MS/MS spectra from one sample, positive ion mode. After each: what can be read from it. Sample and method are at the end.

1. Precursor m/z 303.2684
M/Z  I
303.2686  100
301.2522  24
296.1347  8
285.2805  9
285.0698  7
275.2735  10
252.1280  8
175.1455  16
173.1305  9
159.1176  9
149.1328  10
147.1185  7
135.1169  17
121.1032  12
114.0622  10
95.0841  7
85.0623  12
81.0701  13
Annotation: The ion is C21H35O+. RT 313 s.

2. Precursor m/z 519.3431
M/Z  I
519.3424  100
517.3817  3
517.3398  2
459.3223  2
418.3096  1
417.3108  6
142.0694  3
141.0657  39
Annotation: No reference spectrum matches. Candidate ion formulas, none certain: C29H47N2O6+, score 0.26. By mass alone: 141.0657 C6H9N2O2+. RT 313 s.

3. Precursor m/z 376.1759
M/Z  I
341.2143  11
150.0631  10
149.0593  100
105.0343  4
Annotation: [M+NH4]+ of C20H22O6; best candidate, uncertain: Triethylene glycol dibenzoate, O=C(OCCOCCOCCOC(=O)c1ccccc1)c1ccccc1. A better scan would help confirm this. RT 319 s.
Structure candidates for C20H22O6 [M+NH4]+, most likely first: Triethylene glycol dibenzoate, O=C(OCCOCCOCCOC(=O)c1ccccc1)c1ccccc1 0.62 | other 0.38

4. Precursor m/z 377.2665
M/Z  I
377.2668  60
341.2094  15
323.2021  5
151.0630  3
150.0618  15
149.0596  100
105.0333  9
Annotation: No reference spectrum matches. Candidate ion formulas, none certain: C23H37O4+, score 0.23. RT 320 s.

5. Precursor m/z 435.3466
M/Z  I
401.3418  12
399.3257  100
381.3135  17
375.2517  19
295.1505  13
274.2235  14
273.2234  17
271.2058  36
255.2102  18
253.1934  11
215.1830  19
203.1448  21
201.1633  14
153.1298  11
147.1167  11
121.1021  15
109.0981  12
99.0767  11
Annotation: The ion is C27H47O4+. RT 321 s.

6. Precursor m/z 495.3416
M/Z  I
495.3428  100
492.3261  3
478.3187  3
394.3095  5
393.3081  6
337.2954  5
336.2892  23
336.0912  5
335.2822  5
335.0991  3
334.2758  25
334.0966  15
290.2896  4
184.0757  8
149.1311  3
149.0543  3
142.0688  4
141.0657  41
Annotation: Best ion formula, uncertain: C27H47N2O6+. A better scan would help confirm this. RT 322 s.

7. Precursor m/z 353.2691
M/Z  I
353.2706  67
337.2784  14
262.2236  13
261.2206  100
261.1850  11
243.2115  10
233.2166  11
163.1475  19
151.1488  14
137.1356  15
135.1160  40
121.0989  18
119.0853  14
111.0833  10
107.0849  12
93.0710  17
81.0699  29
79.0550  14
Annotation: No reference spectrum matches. Candidate ion formulas, none certain: C21H37O4+, score 0.91. If right, neutral C21H36O4, [M+H]+. By mass alone: 163.1475 C12H19+, 135.1160 C10H15+, 81.0699 C6H9+. RT 323 s.

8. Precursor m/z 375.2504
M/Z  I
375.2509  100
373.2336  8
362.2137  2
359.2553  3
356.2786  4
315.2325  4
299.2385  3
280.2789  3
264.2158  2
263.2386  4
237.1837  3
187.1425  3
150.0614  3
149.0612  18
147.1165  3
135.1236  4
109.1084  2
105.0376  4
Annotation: Best ion formula, uncertain: C21H36NaO4+. A better scan would help confirm this. RT 327 s.

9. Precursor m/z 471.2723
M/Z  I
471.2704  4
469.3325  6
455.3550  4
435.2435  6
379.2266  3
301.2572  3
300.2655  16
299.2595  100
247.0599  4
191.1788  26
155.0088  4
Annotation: The ion is C21H44O9P+. RT 331 s.

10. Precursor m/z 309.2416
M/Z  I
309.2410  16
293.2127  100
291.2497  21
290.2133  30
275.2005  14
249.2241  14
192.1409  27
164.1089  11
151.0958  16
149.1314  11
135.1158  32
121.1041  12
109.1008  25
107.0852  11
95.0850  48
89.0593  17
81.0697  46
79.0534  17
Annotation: The ion is C19H33O3+. RT 333 s.

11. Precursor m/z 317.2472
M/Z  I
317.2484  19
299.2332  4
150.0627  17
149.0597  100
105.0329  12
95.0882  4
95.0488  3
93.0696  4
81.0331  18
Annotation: The ion is C21H33O2+. A better scan would help confirm this. RT 333 s.

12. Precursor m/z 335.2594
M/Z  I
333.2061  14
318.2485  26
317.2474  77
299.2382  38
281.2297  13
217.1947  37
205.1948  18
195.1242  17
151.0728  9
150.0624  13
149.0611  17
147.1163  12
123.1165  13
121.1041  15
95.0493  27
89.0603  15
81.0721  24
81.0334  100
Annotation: Peaks explained: 317.2474 C21H33O2+, 299.2382 C21H31O+, 217.1947 C16H25+, 81.0334 C5H5O+. Best ion formula, uncertain: C21H35O3+. RT 334 s.

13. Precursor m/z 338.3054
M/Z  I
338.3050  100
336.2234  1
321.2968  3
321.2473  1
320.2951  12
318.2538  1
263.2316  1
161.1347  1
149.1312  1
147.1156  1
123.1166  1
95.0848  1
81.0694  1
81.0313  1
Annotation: The ion is C21H40NO2+. A better scan would help confirm this. RT 334 s.

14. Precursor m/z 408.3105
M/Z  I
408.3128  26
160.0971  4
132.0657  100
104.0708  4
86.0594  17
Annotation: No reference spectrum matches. Candidate ion formulas, none certain: C24H42NO4+, score 0.79. By mass alone: 132.0657 C5H10NO3+, 86.0594 C4H8NO+. RT 335 s.

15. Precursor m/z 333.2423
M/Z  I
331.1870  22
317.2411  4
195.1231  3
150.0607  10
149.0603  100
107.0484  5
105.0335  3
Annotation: C21H33O3+; most likely C21H32O3 as [M+H]+. No structure assigned. A better scan would help confirm this. RT 337 s.

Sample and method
Species: Homo sapiens
MS platform: maXis
Preparation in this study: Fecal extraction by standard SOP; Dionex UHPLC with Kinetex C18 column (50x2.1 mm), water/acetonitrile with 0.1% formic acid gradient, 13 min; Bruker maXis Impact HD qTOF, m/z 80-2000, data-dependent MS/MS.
Run details: material: feces
Title: Danone fermentation study
